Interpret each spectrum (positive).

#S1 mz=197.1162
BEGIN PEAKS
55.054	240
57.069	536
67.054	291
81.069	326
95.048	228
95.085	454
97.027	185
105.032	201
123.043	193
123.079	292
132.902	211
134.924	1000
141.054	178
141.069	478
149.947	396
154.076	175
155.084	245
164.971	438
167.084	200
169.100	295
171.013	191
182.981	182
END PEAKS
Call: The ion is C11H17O3+. tR 763 s.

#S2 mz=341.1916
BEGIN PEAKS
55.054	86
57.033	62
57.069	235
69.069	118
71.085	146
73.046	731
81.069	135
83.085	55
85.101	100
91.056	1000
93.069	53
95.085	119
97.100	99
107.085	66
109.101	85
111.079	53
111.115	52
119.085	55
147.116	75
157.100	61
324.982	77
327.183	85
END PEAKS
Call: By mass alone: 157.100 C12H13+, 147.116 C11H15+, 119.085 C9H11+, 111.115 C8H15+, 109.101 C8H13+, 107.085 C8H11+, 97.100 C7H13+, 95.085 C7H11+, 93.069 C7H9+, 85.101 C6H13+, 83.085 C6H11+, 81.069 C6H9+, 71.085 C5H11+, 69.069 C5H9+, 57.069 C4H9+, 57.033 C3H5O+, 55.054 C4H7+. tR 765 s.

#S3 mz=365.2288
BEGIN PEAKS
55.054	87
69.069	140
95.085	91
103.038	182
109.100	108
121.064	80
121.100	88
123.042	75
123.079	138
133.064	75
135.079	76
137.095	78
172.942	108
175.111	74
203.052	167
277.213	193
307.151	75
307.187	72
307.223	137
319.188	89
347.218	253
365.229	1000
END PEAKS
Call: Precursor loses H2O to 347.218. Candidate ion formulas, none certain: C21H33O5+ (score 0.83, explains 85%); C19H34NaO5+ (score 0.12, explains 76%). Assuming C21H33O5+: fragment formulas: 347.218 C21H31O4+, 319.188 C19H27O4+, 307.223 C19H31O3+, 307.187 C18H27O4+, 307.151 C17H23O5+, 277.213 C18H29O2+, 175.111 C12H15O+, 137.095 C9H13O+, 135.079 C9H11O+, 133.064 C9H9O+, 123.079 C8H11O+, 121.100 C9H13+, 121.064 C8H9O+, 109.100 C8H13+, 103.038 C4H7O3+, 95.085 C7H11+, 69.069 C5H9+, 55.054 C4H7+. tR 758 s.

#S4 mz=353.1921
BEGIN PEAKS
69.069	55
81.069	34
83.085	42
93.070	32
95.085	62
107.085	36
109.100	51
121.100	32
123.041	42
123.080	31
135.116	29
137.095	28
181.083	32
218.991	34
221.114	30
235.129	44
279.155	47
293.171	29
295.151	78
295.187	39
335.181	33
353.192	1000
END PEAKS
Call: Ion formula probably C17H30NaO6+. Confidence 0.84. tR 756 s.
Annotated peaks: 69.069: C5H9+ | 81.069: C6H9+ | 83.085: C6H11+ | 93.070: C7H9+ | 95.085: C7H11+ | 107.085: C8H11+ | 109.100: C8H13+ | 121.100: C9H13+ | 123.041: C5H8NaO2+ | 123.080: C8H11O+ | 135.116: C10H15+ | 137.095: C9H13O+ | 181.083: C8H14NaO3+ | 221.114: C11H18NaO3+ | 235.129: C12H20NaO3+ | 293.171: C15H26NaO4+ (C2H4O2 lost) | 335.181: C17H28NaO5+ (H2O lost) | 353.192: C17H30NaO6+ precursor

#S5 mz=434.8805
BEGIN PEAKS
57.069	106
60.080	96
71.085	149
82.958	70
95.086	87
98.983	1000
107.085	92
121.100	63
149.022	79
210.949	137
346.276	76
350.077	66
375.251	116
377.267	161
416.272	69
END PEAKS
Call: By mass alone: 121.100 C9H13+, 107.085 C8H11+, 71.085 C5H11+, 60.080 C3H10N+, 57.069 C4H9+. tR 761 s.

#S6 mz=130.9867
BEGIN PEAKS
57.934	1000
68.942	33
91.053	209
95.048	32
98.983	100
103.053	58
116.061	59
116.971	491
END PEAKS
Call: Reads as inorganic or metal-containing ion. Confidence 0.80. tR 767 s.

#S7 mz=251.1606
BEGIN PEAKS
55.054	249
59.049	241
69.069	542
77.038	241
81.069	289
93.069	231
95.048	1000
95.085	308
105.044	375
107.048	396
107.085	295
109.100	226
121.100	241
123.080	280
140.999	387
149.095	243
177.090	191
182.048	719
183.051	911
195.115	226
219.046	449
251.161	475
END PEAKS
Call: By mass alone: 109.100 C8H13+, 95.085 C7H11+, 81.069 C6H9+, 69.069 C5H9+, 59.049 C3H7O+, 55.054 C4H7+. tR 756 s.

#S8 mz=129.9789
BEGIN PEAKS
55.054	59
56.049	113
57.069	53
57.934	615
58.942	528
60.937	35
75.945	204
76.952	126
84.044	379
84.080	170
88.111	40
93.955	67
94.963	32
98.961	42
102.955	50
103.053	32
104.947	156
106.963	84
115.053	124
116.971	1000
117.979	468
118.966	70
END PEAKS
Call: Likely nickel adduct ion: NiC3H6NO+. Confidence 0.87. tR 767 s.

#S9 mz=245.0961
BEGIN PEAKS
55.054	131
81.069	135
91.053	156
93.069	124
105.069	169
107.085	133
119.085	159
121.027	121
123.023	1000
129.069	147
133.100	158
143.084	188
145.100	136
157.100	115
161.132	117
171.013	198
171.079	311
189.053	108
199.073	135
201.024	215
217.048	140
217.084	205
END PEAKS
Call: By mass alone: 145.100 C11H13+, 119.085 C9H11+, 107.085 C8H11+, 105.069 C8H9+, 93.069 C7H9+, 91.053 C7H7+, 81.069 C6H9+, 55.054 C4H7+. Often a marker: 91.053 (benzyl or tropylium); isomers are possible. tR 766 s.

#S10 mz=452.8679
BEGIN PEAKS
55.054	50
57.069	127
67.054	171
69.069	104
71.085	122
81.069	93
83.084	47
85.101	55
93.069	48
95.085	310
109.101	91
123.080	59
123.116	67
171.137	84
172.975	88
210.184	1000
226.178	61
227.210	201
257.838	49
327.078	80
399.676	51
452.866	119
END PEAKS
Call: By mass alone: 171.137 C10H19O2+, 123.116 C9H15+, 123.080 C8H11O+, 109.101 C8H13+, 95.085 C7H11+, 85.101 C6H13+, 81.069 C6H9+, 71.085 C5H11+, 69.069 C5H9+, 67.054 C5H7+, 57.069 C4H9+, 55.054 C4H7+. tR 760 s.

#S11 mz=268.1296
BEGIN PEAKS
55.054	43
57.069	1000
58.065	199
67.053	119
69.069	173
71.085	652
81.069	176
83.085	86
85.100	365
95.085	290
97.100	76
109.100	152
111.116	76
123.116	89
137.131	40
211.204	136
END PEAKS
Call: Candidate ion formulas, none certain: C10H23NO5P+ (score 0.63, explains 95%); C15H19NNaO2+ (score 0.08, explains 95%). Assuming C10H23NO5P+: main product ions: 137.131 C10H17+, 123.116 C9H15+, 111.116 C8H15+, 109.100 C8H13+, 97.100 C7H13+, 95.085 C7H11+, 85.100 C6H13+, 83.085 C6H11+, 81.069 C6H9+, 71.085 C5H11+, 69.069 C5H9+, 67.053 C5H7+, 58.065 C3H8N+, 57.069 C4H9+, 55.054 C4H7+. tR 762 s.

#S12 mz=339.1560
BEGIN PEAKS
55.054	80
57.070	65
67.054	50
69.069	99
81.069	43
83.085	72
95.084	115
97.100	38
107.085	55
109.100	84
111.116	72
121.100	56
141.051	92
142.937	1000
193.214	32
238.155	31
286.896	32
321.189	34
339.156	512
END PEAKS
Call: By mass alone: 121.100 C9H13+, 111.116 C8H15+, 109.100 C8H13+, 107.085 C8H11+, 95.084 C7H11+, 83.085 C6H11+, 69.069 C5H9+, 57.070 C4H9+, 55.054 C4H7+. tR 767 s.

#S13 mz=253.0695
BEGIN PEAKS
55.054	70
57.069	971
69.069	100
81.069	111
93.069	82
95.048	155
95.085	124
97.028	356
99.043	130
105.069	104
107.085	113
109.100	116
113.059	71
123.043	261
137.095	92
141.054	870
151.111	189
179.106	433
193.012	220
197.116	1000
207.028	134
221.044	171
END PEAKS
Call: The ion is C12H13O6+. This ion alone may not settle the call. Confidence 0.97. tR 761 s.
Annotated peaks: 55.054: C4H7+ | 57.069: C4H9+ | 69.069: C5H9+ | 81.069: C6H9+ | 93.069: C7H9+ | 95.048: C6H7O+ | 97.028: C5H5O2+ | 99.043: C5H7O2+ | 105.069: C8H9+ | 107.085: C8H11+ | 113.059: C6H9O2+ | 123.043: C7H7O2+ | 137.095: C9H13O+ | 141.054: C7H9O3+ | 193.012: C9H5O5+ (C3H8O lost)

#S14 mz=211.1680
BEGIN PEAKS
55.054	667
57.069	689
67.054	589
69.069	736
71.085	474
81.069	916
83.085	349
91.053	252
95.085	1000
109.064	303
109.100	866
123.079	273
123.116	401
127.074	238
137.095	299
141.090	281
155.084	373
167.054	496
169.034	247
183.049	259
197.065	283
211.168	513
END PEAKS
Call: Likely formula C13H22O2 ([M+H]+, ion C13H23O2+). Confidence 0.84. tR 765 s.
Annotated peaks: 55.054: C4H7+ | 57.069: C4H9+ | 67.054: C5H7+ | 69.069: C5H9+ | 71.085: C5H11+ | 81.069: C6H9+ | 83.085: C6H11+ | 91.053: C7H7+ | 95.085: C7H11+ | 109.064: C7H9O+ | 109.100: C8H13+ | 123.079: C8H11O+ (C5H12O lost) | 123.116: C9H15+ (C4H8O2 lost) | 127.074: C7H11O2+ (C6H12 lost) | 137.095: C9H13O+ (C4H10O lost) | 141.090: C8H13O2+ (C5H10 lost) | 211.168: C13H23O2+ precursor

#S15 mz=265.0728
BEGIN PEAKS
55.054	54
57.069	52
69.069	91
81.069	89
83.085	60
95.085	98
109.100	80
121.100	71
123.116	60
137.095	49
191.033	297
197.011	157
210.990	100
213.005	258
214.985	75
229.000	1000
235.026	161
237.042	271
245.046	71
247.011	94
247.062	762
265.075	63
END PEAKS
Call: Precursor loses H2O to 247.062, C2H4 to 237.042, C5H8 to 197.011. By mass alone: 123.116 C9H15+, 121.100 C9H13+, 109.100 C8H13+, 95.085 C7H11+, 83.085 C6H11+, 81.069 C6H9+, 69.069 C5H9+, 57.069 C4H9+, 55.054 C4H7+. tR 760 s.

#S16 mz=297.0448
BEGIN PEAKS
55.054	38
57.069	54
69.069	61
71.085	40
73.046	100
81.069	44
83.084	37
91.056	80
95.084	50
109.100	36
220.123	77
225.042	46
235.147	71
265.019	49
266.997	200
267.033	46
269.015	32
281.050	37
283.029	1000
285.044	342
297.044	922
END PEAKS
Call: Candidate ion formulas, none certain: C10H17O6S2+ (score 0.65, explains 82%); C12H14N2O3PS+ (score 0.22, explains 75%); C13H14ClN2O2S+ (score 0.13, explains 82%). If right, neutral C10H16O6S2, [M+H]+. Assuming C10H17O6S2+: peaks explained: 283.029 C9H15O6S2+, 267.033 C9H15O5S2+, 266.997 C8H11O6S2+, 265.019 C9H13O5S2+, 225.042 C7H13O6S+, 95.084 C7H11+, 91.056 C4H11S+, 81.069 C6H9+, 69.069 C5H9+, 57.069 C4H9+. tR 766 s.

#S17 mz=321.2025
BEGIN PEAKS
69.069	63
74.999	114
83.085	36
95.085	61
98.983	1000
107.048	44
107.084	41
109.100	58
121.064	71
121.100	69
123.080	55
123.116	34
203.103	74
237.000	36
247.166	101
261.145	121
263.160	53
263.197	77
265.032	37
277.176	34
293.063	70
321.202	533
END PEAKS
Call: By mass alone: 123.080 C8H11O+, 121.100 C9H13+, 121.064 C8H9O+, 109.100 C8H13+, 95.085 C7H11+, 69.069 C5H9+. Candidate ion formulas, none certain: C17H30NaO4+ (score 0.16, explains 83%). tR 758 s.

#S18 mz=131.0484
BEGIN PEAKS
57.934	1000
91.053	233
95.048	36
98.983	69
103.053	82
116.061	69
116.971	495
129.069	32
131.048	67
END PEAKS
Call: The ion is C9H7O+. May be an in-source fragment. Much of the strong signal is not assigned to this ion. tR 764 s.

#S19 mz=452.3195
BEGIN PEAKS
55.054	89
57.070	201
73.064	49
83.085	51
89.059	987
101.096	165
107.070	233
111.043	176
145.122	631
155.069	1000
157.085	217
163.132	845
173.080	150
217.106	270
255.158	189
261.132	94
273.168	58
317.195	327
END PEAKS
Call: Likely Bis[2-(2-butoxyethoxy)ethyl] hexandioate, CCCCOCCOCCOC(=O)CCCCC(=O)OCCOCCOCCCC (C22H42O8, [M+NH4]+). Confidence 0.71. tR 768 s.
Candidates for C22H42O8 [M+NH4]+, with the chance of each: Bis[2-(2-butoxyethoxy)ethyl] hexandioate, CCCCOCCOCCOC(=O)CCCCC(=O)OCCOCCOCCCC, p=0.71 | bis[2-(2-butoxyethoxy)ethyl] 2-propylpropanedioate, CCCCOCCOCCOC(=O)C(CCC)C(=O)OCCOCCOCCCC, p=0.03 | something else, p=0.26
Annotated peaks: 55.054: C4H7+ | 57.070: C4H9+ | 73.064: C4H9O+ | 83.085: C6H11+ | 89.059: C4H9O2+ | 101.096: C6H13O+ | 107.070: C4H11O3+ | 111.043: C6H7O2+ | 145.122: C8H17O2+ | 155.069: C8H11O3+ | 157.085: C8H13O3+ | 163.132: C8H19O3+ | 173.080: C8H13O4+ | 217.106: C10H17O5+

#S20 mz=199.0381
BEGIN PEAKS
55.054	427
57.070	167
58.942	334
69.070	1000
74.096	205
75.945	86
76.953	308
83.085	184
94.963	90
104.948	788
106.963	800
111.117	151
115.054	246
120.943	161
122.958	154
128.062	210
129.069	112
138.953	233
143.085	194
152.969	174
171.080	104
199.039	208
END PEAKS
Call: By mass alone: 115.054 C9H7+, 57.070 C4H9+, 55.054 C4H7+. tR 764 s.

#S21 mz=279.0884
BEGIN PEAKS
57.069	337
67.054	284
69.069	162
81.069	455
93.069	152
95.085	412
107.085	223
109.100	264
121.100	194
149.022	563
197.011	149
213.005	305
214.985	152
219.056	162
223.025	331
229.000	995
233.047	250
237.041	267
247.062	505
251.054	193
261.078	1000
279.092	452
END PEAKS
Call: Precursor loses H2O to 261.078, CH4O to 247.062, C3H6 to 237.041, C4H8 to 223.025. By mass alone: 121.100 C9H13+, 109.100 C8H13+, 107.085 C8H11+, 95.085 C7H11+, 93.069 C7H9+, 81.069 C6H9+, 69.069 C5H9+, 67.054 C5H7+, 57.069 C4H9+. tR 765 s.

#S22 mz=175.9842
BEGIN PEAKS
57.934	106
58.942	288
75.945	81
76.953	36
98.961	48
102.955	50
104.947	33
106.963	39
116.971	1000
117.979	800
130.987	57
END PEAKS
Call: Reads as inorganic or metal-containing ion. Confidence 0.80. tR 767 s.

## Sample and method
Acquired on: Orbitrap Fusion Lumos
Method: C18 HSS T3, positive mode
Run type: blank
Study: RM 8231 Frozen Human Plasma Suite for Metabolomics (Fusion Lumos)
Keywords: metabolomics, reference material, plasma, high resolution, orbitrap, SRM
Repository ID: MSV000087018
